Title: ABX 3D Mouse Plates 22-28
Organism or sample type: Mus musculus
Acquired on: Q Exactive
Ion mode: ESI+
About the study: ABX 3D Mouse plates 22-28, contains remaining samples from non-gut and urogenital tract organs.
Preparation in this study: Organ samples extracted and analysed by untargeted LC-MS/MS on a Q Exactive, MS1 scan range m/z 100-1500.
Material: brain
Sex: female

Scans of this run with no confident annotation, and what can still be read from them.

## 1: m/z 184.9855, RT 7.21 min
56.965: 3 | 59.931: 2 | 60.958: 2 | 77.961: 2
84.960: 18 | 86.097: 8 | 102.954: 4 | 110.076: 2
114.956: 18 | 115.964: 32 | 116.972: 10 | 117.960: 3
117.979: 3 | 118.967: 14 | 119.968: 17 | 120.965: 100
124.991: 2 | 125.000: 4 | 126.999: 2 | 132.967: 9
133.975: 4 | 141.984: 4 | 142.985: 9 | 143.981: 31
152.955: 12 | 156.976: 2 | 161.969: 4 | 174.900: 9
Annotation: Reads as inorganic or metal-containing ion.

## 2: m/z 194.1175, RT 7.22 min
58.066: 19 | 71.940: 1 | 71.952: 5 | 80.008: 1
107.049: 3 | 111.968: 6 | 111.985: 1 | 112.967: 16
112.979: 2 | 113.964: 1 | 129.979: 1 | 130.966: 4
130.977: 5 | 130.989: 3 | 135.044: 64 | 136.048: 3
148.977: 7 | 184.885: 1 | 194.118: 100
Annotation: Precursor loses C3H9N to 135.044. Tentatively (4-carboxyphenyl)methyl-trimethylazanium, C[N+](C)(C)Cc1ccc(C(=O)O)cc1 (C11H16NO2, [M]+).
Chance of each structure for C11H16NO2 [M]+: (4-carboxyphenyl)methyl-trimethylazanium, C[N+](C)(C)Cc1ccc(C(=O)O)cc1 (0.53); other (0.47)

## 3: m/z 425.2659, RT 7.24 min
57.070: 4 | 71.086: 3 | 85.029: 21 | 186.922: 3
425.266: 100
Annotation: Tentatively the lipid MG 22:6 (C25H38O4, [M+Na]+). Another ion of the same compound would help confirm this.

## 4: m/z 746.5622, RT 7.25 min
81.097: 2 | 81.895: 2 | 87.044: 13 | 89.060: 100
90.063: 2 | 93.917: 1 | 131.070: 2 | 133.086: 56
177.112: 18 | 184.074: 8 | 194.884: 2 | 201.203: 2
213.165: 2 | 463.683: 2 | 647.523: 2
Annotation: Ion C37H80NO13+, likely [M+NH4]+ of C37H76O13; structure open. Likely class: Organooxygen compounds.
Chance of each structure for C37H76O13 [M+NH4]+: CCCCCCCCCCCCCOCCOCCOCCOCCOCCOCCOCCOCCOCCOCCOCCOCCO (0.46); CC(C)CCCCCCCCCCOCCOCCOCCOCCOCCOCCOCCOCCOCCOCCOCCOCCO (0.04); other (0.50)

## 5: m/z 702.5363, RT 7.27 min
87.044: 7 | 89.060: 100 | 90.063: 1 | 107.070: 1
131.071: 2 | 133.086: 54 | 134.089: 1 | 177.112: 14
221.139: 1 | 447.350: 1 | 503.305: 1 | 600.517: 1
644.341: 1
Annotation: Main product ions: 177.112 C8H17O4+, 133.086 C6H13O3+, 89.060 C4H9O2+. Ion C35H76NO12+, likely [M+NH4]+ of C35H72O12; structure open. Likely class: Organooxygen compounds.
Chance of each structure for C35H72O12 [M+NH4]+: CCCCCCCCCCCCCOCCOCCOCCOCCOCCOCCOCCOCCOCCOCCOCCO (0.46); CC(C)CCCCCCCCCCOCCOCCOCCOCCOCCOCCOCCOCCOCCOCCOCCO (0.04); other (0.50)

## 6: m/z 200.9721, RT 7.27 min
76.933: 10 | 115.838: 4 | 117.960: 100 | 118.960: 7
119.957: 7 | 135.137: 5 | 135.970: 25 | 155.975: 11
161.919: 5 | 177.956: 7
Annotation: Reads as inorganic or metal-containing ion.

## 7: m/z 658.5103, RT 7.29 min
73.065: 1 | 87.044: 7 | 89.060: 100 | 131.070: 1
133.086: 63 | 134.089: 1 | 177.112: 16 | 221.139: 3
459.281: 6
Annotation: Ion C33H72NO11+, likely [M+NH4]+ of C33H68O11; structure open. Likely class: Organooxygen compounds.
Chance of each structure for C33H68O11 [M+NH4]+: C13-Alcohol-10-ethoxylate, CCCCCCCCCCCCCOCCOCCOCCOCCOCCOCCOCCOCCOCCOCCO (0.23); CCCCCCCCCCCC(C)OCCOCCOCCOCCOCCOCCOCCOCCOCCOCCO (0.20); CC(C)CCCCCCCCCCOCCOCCOCCOCCOCCOCCOCCOCCOCCOCCO (0.05); other (0.52)

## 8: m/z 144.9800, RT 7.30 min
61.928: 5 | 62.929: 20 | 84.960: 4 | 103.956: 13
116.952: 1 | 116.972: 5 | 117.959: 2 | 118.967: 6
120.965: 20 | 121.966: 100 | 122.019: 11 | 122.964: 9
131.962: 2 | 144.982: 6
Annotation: Reads as inorganic or metal-containing ion.

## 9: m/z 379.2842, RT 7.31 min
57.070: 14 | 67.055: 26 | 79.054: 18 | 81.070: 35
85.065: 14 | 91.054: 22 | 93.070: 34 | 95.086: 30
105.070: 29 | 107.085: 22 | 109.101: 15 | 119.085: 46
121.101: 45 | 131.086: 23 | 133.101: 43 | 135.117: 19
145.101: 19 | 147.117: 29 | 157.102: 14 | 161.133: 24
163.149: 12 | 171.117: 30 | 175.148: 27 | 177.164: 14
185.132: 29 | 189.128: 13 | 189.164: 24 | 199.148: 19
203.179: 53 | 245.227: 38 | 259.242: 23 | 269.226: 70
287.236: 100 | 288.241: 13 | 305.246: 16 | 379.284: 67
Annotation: Ion C23H39O4+, likely [M+H]+ of C23H38O4; structure open. Likely class: Glycerolipids.

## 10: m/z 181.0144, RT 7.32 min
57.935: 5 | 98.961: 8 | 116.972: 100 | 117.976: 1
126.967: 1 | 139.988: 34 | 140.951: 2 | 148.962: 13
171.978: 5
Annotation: Reads as inorganic or metal-containing ion.

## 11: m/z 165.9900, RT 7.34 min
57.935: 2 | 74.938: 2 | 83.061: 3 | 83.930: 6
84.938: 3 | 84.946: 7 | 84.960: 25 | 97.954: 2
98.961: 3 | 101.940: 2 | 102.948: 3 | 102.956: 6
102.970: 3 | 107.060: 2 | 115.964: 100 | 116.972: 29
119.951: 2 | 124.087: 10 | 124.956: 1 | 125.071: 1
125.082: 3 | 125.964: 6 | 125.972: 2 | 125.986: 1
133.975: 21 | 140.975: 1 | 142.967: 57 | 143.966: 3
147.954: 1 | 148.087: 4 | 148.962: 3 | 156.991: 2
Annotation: Reads as inorganic or metal-containing ion.

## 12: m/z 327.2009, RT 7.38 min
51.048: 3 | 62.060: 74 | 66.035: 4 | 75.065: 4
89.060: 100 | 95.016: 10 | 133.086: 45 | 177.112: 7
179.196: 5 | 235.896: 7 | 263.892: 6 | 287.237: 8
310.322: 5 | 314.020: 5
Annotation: Likely heptaethylene glycol, OCCOCCOCCOCCOCCOCCOCCO (C14H30O8, [M+H]+). Likely class: Organooxygen compounds. A better scan would help confirm this.
Chance of each structure for C14H30O8 [M+H]+: heptaethylene glycol, OCCOCCOCCOCCOCCOCCOCCO (0.90); other (0.10)

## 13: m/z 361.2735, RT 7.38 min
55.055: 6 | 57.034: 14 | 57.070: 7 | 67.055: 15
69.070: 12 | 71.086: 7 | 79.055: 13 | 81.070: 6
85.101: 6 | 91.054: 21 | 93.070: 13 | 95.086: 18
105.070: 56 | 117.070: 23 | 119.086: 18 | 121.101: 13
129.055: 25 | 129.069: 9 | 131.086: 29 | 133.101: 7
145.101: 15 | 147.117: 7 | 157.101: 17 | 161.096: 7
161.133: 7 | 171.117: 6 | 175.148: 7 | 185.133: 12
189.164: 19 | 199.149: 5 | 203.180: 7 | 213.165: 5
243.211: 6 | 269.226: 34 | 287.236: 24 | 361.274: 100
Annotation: Fragment formulas: 269.226 C20H29+, 105.070 C8H9+. Tentatively the lipid MG 20:4 (C23H38O4, [M+H-H2O]+).

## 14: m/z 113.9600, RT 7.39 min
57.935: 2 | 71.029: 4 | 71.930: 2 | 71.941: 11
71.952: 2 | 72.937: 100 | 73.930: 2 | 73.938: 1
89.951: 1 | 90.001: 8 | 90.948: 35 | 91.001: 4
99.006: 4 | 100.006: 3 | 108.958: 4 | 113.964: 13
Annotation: Reads as inorganic or metal-containing ion.

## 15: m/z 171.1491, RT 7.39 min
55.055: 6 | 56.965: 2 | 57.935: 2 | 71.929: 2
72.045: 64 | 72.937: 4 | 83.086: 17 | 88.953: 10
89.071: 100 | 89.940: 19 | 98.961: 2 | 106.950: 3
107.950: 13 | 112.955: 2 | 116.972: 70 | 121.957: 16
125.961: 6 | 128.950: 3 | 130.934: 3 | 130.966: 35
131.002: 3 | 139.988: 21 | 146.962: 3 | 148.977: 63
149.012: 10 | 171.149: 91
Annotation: Tentatively 3-Cyclohexyl-1,1-dimethylurea, CN(C)C(=O)NC1CCCCC1 or a related isomer (C9H18N2O, [M+H]+).
